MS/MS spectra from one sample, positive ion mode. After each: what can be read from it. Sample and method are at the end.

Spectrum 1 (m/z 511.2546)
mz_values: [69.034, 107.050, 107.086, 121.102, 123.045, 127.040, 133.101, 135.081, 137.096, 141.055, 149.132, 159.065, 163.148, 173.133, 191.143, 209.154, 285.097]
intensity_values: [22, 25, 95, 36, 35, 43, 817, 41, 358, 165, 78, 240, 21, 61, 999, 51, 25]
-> Ion formula C26H39O10+; adduct and structure open. A better scan would help confirm this. Retention time: 6.0 min.
Peak formulas, by exact mass: m/z 209.154 C13H21O2+; m/z 191.143 C13H19O+; m/z 173.133 C13H17+; m/z 159.065 C7H11O4+; m/z 149.132 C11H17+; m/z 141.055 C7H9O3+; m/z 137.096 C9H13O+; m/z 135.081 C9H11O+; m/z 133.101 C10H13+; m/z 127.040 C6H7O3+; m/z 107.086 C8H11+

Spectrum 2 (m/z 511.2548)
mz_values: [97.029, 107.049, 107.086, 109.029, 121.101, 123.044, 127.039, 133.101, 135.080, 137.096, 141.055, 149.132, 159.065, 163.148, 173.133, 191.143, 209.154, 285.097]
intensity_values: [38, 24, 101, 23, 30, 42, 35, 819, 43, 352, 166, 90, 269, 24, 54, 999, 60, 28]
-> Ion formula C26H39O10+; adduct and structure open. A better scan would help confirm this. Retention time: 6.0 min.
Peak formulas, by exact mass: m/z 209.154 C13H21O2+; m/z 191.143 C13H19O+; m/z 173.133 C13H17+; m/z 159.065 C7H11O4+; m/z 149.132 C11H17+; m/z 141.055 C7H9O3+; m/z 137.096 C9H13O+; m/z 135.080 C9H11O+; m/z 133.101 C10H13+; m/z 123.044 C7H7O2+; m/z 107.086 C8H11+

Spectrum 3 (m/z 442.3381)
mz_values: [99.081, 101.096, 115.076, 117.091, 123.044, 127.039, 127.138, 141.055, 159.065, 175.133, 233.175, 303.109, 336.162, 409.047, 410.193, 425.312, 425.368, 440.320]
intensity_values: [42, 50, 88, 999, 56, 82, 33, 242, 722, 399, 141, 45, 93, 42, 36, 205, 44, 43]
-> [M+NH4]+ of C21H44O8, probably PPG (7), CC(O)COC(C)COC(C)COC(C)COC(C)COC(C)COC(C)CO. Likely class: Organooxygen compounds. Retention time: 6.1 min.
Chance of each structure for C21H44O8 [M+NH4]+: 0.70 PPG (7), CC(O)COC(C)COC(C)COC(C)COC(C)COC(C)COC(C)CO; 0.04 CC(O)COCC(C)OCC(C)OCC(C)OCC(C)OCC(C)OCC(C)O; 0.26 other
Peak formulas, by exact mass: m/z 425.312 C21H45O8+ (NH3 lost); m/z 233.175 C12H25O4+; m/z 175.133 C9H19O3+; m/z 159.065 C7H11O4+; m/z 141.055 C7H9O3+; m/z 127.039 C6H7O3+; m/z 123.044 C7H7O2+; m/z 117.091 C6H13O2+; m/z 115.076 C6H11O2+; m/z 101.096 C6H13O+; m/z 99.081 C6H11O+

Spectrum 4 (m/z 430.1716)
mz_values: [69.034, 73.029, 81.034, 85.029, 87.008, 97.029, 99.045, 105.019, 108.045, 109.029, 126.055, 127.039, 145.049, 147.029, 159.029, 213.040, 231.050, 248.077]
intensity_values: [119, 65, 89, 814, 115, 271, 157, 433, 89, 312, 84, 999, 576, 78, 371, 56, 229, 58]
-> [M+NH4]+ of C19H24O10; a weak lead is C=CCc1ccc(OC2OC(COC(=O)CC(=O)O)C(O)C(O)C2O)c(OC)c1 or something close to it. Retention time: 5.4 min.
Chance of each structure for C19H24O10 [M+NH4]+: 0.26 C=CCc1ccc(OC2OC(COC(=O)CC(=O)O)C(O)C(O)C2O)c(OC)c1; 0.74 other
Peak formulas, by exact mass: m/z 248.077 C9H14NO7+; m/z 231.050 C9H11O7+; m/z 213.040 C9H9O6+; m/z 159.029 C6H7O5+; m/z 147.029 C5H7O5+; m/z 145.049 C6H9O4+; m/z 127.039 C6H7O3+; m/z 109.029 C6H5O2+; m/z 105.019 C3H5O4+; m/z 99.045 C5H7O2+; m/z 97.029 C5H5O2+; m/z 87.008 C3H3O3+; m/z 85.029 C4H5O2+; m/z 81.034 C5H5O+; m/z 73.029 C3H5O2+; m/z 69.034 C4H5O+

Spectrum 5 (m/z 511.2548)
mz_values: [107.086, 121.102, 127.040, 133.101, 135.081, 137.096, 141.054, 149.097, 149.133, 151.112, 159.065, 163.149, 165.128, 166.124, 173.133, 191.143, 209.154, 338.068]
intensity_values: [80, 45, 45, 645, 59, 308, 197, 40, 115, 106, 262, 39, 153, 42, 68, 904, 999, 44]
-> Ion formula C26H39O10+; adduct and structure open. A better scan would help confirm this. Retention time: 6.1 min.
Peak formulas, by exact mass: m/z 209.154 C13H21O2+; m/z 191.143 C13H19O+; m/z 173.133 C13H17+; m/z 165.128 C11H17O+; m/z 159.065 C7H11O4+; m/z 151.112 C10H15O+; m/z 149.133 C11H17+; m/z 149.097 C10H13O+; m/z 141.054 C7H9O3+; m/z 137.096 C9H13O+; m/z 135.081 C9H11O+; m/z 133.101 C10H13+; m/z 127.040 C6H7O3+; m/z 121.102 C9H13+; m/z 107.086 C8H11+

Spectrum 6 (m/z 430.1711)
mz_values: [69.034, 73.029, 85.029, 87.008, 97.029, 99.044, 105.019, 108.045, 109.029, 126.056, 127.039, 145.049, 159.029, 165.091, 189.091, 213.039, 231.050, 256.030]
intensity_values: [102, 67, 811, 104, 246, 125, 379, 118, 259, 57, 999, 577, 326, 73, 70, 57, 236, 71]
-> [M+NH4]+ of C19H24O10; a weak lead is C=CCc1ccc(OC2OC(COC(=O)CC(=O)O)C(O)C(O)C2O)c(OC)c1 or something close to it. Retention time: 5.5 min.
Chance of each structure for C19H24O10 [M+NH4]+: 0.26 C=CCc1ccc(OC2OC(COC(=O)CC(=O)O)C(O)C(O)C2O)c(OC)c1; 0.74 other
Peak formulas, by exact mass: m/z 256.030 C6H10NO10+; m/z 231.050 C9H11O7+; m/z 213.039 C9H9O6+; m/z 189.091 C12H13O2+; m/z 165.091 C10H13O2+; m/z 159.029 C6H7O5+; m/z 145.049 C6H9O4+; m/z 127.039 C6H7O3+; m/z 109.029 C6H5O2+; m/z 105.019 C3H5O4+; m/z 99.044 C5H7O2+; m/z 97.029 C5H5O2+; m/z 87.008 C3H3O3+; m/z 85.029 C4H5O2+; m/z 73.029 C3H5O2+; m/z 69.034 C4H5O+

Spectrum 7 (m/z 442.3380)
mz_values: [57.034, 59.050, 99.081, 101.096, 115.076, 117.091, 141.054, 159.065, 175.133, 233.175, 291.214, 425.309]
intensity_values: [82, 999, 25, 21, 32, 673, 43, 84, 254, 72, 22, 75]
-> [M+NH4]+ of C21H44O8, probably PPG (7), CC(O)COC(C)COC(C)COC(C)COC(C)COC(C)COC(C)CO. Likely class: Organooxygen compounds. Retention time: 6.1 min.
Chance of each structure for C21H44O8 [M+NH4]+: 0.86 PPG (7), CC(O)COC(C)COC(C)COC(C)COC(C)COC(C)COC(C)CO; 0.03 CC(O)COCC(C)OCC(C)OCC(C)OCC(C)OCC(C)OCC(C)O; 0.11 other
Peak formulas, by exact mass: m/z 425.309 C21H45O8+ (NH3 lost); m/z 233.175 C12H25O4+; m/z 175.133 C9H19O3+; m/z 159.065 C7H11O4+; m/z 141.054 C7H9O3+; m/z 117.091 C6H13O2+; m/z 59.050 C3H7O+; m/z 57.034 C3H5O+

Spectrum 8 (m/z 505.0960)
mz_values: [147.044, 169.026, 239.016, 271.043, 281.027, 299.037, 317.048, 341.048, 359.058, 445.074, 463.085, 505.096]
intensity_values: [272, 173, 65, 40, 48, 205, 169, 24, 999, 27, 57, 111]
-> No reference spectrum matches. Formula candidates: C21H22NaO13+ (score 0.42, explains 91%). Retention time: 5.3 min.

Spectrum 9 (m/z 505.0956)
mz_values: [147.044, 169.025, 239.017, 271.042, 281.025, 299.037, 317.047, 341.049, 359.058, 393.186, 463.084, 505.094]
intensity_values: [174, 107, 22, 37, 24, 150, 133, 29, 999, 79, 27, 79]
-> Ion formula probably C23H21O13+. A better scan would help confirm this. Retention time: 5.5 min.

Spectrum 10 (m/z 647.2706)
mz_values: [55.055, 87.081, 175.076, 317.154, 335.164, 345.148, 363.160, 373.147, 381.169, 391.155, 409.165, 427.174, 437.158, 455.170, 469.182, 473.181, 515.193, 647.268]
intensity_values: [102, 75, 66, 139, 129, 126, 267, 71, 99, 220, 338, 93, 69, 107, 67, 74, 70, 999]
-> C33H43O13+; most likely C33H42O13 as [M+H]+. No structure assigned. Retention time: 5.3 min.
Peak formulas, by exact mass: m/z 647.268 C33H43O13+ precursor; m/z 515.193 C27H31O10+; m/z 473.181 C25H29O9+; m/z 455.170 C25H27O8+; m/z 437.158 C25H25O7+; m/z 427.174 C24H27O7+; m/z 409.165 C24H25O6+; m/z 391.155 C24H23O5+; m/z 381.169 C23H25O5+; m/z 363.160 C23H23O4+; m/z 345.148 C23H21O3+; m/z 335.164 C22H23O3+; m/z 317.154 C22H21O2+; m/z 175.076 C11H11O2+; m/z 87.081 C5H11O+; m/z 55.055 C4H7+

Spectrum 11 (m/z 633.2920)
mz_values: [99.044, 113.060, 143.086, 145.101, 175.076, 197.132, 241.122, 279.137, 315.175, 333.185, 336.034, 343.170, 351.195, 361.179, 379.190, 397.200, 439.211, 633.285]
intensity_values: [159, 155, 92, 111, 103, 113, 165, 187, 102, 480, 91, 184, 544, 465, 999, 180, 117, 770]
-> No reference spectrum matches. Formula candidates: C33H45O12+ (score 0.32, explains 100%). Fragments with one fitting formula: 145.101 C11H13+, 143.086 C11H11+, 113.060 C6H9O2+, 99.044 C5H7O2+. Retention time: 5.4 min.

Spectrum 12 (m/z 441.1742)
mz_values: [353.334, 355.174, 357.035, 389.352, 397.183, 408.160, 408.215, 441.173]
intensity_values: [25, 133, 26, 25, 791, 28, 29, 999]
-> C19H30NaO10+; most likely C19H30O10 as [M+Na]+. No structure assigned. A better scan would help confirm this. Retention time: 5.4 min.
Chance of each structure for C19H30O10 [M+Na]+: 0.15 CC(C)C1=CC(OC2OC(COC(=O)CC(=O)O)C(O)C(O)C2O)C(C)(O)CC1; 0.04 C=CC(C)(O)CCC=C(C)COC1OC(COC(=O)CC(=O)O)C(O)C(O)C1O (in silico); 0.81 other
Peak formulas, by exact mass: m/z 441.173 C19H30NaO10+ precursor; m/z 397.183 C18H30NaO8+ (CO2 lost); m/z 355.174 C16H28NaO7+ (C3H2O3 lost)

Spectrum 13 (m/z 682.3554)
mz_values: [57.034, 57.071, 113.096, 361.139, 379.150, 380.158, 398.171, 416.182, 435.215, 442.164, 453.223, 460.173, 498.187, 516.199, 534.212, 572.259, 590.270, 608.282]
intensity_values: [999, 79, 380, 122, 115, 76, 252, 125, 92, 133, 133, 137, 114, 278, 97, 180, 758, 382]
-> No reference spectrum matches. No formula scored well. Fragments with one fitting formula: 113.096 C7H13O+, 57.071 C4H9+, 57.034 C3H5O+. Retention time: 5.6 min.

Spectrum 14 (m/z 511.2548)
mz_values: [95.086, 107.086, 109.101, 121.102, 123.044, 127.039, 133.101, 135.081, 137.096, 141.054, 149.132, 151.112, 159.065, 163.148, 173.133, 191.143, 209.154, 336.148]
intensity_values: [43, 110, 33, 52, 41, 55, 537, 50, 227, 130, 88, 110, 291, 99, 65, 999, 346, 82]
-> Ion formula C26H39O10+; adduct and structure open. A better scan would help confirm this. Retention time: 6.0 min.
Peak formulas, by exact mass: m/z 209.154 C13H21O2+; m/z 191.143 C13H19O+; m/z 173.133 C13H17+; m/z 163.148 C12H19+; m/z 159.065 C7H11O4+; m/z 151.112 C10H15O+; m/z 149.132 C11H17+; m/z 141.054 C7H9O3+; m/z 137.096 C9H13O+; m/z 135.081 C9H11O+; m/z 133.101 C10H13+; m/z 127.039 C6H7O3+; m/z 123.044 C7H7O2+; m/z 121.102 C9H13+; m/z 107.086 C8H11+; m/z 95.086 C7H11+

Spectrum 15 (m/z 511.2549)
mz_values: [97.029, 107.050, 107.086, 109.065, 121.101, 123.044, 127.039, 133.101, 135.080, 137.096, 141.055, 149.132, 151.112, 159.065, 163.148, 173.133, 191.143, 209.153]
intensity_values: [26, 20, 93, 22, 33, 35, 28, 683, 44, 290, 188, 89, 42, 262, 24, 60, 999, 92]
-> Ion formula C26H39O10+; adduct and structure open. A better scan would help confirm this. Retention time: 6.0 min.
Peak formulas, by exact mass: m/z 209.153 C13H21O2+; m/z 191.143 C13H19O+; m/z 173.133 C13H17+; m/z 159.065 C7H11O4+; m/z 151.112 C10H15O+; m/z 149.132 C11H17+; m/z 141.055 C7H9O3+; m/z 137.096 C9H13O+; m/z 135.080 C9H11O+; m/z 133.101 C10H13+; m/z 107.086 C8H11+

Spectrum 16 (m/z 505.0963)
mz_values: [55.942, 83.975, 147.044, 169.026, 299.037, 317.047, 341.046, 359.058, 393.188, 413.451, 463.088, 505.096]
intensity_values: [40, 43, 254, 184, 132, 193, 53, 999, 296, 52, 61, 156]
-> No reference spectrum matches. Formula candidates: C21H22NaO13+ (score 0.13, explains 73%). Retention time: 5.3 min.

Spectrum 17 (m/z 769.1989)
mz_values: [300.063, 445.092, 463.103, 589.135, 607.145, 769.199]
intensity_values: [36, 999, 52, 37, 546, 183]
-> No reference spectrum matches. No formula scored well. Mass differences fit C6H10O5 to 607.145, C12H20O10 to 445.092. Retention time: 5.4 min.

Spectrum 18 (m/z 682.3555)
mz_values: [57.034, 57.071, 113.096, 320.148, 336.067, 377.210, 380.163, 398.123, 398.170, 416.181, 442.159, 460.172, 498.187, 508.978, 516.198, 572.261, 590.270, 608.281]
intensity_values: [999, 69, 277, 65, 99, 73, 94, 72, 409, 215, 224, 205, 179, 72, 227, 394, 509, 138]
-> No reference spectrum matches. No formula scored well. Fragments with one fitting formula: 113.096 C7H13O+, 57.071 C4H9+, 57.034 C3H5O+. Retention time: 5.6 min.

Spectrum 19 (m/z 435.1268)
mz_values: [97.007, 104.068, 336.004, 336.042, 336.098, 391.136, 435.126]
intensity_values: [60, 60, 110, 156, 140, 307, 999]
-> C19H24NaO10+; most likely C19H24O10 as [M+Na]+. No structure assigned. A better scan would help confirm this. Retention time: 5.5 min.
Chance of each structure for C19H24O10 [M+Na]+: 0.40 C=CCc1ccc(OC2OC(COC(=O)CC(=O)O)C(O)C(O)C2O)c(OC)c1; 0.60 other
Peak formulas, by exact mass: m/z 435.126 C19H24NaO10+ precursor; m/z 391.136 C18H24NaO8+ (CO2 lost)

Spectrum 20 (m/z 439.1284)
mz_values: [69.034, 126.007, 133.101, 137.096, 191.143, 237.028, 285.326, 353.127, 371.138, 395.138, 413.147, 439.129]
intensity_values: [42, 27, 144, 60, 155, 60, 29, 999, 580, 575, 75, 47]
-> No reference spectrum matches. Formula candidates: C18H23N4O7S+ (score 0.34, explains 90%); C26H19N2O5+ (score 0.32, explains 85%). Mass differences fit CO2 to 395.138, C3H2O3 to 353.127. Fragments with one fitting formula: 137.096 C9H13O+, 133.101 C10H13+. Retention time: 5.9 min.

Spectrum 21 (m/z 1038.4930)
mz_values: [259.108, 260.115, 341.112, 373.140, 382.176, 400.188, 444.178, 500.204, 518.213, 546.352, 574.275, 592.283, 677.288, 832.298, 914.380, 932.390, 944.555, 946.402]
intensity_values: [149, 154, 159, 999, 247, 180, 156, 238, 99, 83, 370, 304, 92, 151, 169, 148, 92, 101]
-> Ion formula probably C50H78NaO21+. What was isolated is the M+1 isotope of that ion. Retention time: 6.1 min.

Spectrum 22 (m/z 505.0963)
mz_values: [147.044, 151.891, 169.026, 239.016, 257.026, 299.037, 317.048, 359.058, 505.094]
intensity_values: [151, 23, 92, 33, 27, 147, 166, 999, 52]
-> Ion formula probably C23H21O13+. A better scan would help confirm this. Retention time: 5.4 min.

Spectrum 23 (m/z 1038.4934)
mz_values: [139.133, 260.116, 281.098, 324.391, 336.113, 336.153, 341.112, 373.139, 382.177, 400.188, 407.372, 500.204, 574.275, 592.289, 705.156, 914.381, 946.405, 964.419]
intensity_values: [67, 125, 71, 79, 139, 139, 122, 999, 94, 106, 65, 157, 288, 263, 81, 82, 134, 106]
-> Ion formula probably C50H78NaO21+. What was isolated is the M+1 isotope of that ion. Retention time: 6.1 min.

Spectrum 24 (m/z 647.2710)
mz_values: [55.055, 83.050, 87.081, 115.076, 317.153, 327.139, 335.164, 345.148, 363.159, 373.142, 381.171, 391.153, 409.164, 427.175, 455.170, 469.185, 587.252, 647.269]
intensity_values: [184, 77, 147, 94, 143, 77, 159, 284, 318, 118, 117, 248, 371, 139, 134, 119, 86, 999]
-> C33H43O13+; most likely C33H42O13 as [M+H]+. No structure assigned. Retention time: 5.3 min.
Peak formulas, by exact mass: m/z 647.269 C33H43O13+ precursor; m/z 587.252 C31H39O11+ (C2H4O2 lost); m/z 469.185 C26H29O8+; m/z 455.170 C25H27O8+; m/z 427.175 C24H27O7+; m/z 409.164 C24H25O6+; m/z 391.153 C24H23O5+; m/z 381.171 C23H25O5+; m/z 363.159 C23H23O4+; m/z 345.148 C23H21O3+; m/z 335.164 C22H23O3+; m/z 327.139 C23H19O2+; m/z 317.153 C22H21O2+; m/z 115.076 C6H11O2+; m/z 87.081 C5H11O+; m/z 83.050 C5H7O+; m/z 55.055 C4H7+

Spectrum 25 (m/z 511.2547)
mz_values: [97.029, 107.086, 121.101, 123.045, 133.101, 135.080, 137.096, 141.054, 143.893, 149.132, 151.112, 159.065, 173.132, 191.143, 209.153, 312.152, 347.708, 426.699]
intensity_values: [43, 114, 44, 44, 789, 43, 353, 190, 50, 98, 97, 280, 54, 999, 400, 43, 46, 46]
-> Ion formula C26H39O10+; adduct and structure open. A better scan would help confirm this. Retention time: 6.0 min.
Peak formulas, by exact mass: m/z 209.153 C13H21O2+; m/z 191.143 C13H19O+; m/z 173.132 C13H17+; m/z 159.065 C7H11O4+; m/z 151.112 C10H15O+; m/z 149.132 C11H17+; m/z 141.054 C7H9O3+; m/z 137.096 C9H13O+; m/z 135.080 C9H11O+; m/z 133.101 C10H13+; m/z 123.045 C7H7O2+; m/z 121.101 C9H13+; m/z 107.086 C8H11+; m/z 97.029 C5H5O2+

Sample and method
Sample origin: Bowiea volubilis
Instrument: Orbitrap Fusion
Sample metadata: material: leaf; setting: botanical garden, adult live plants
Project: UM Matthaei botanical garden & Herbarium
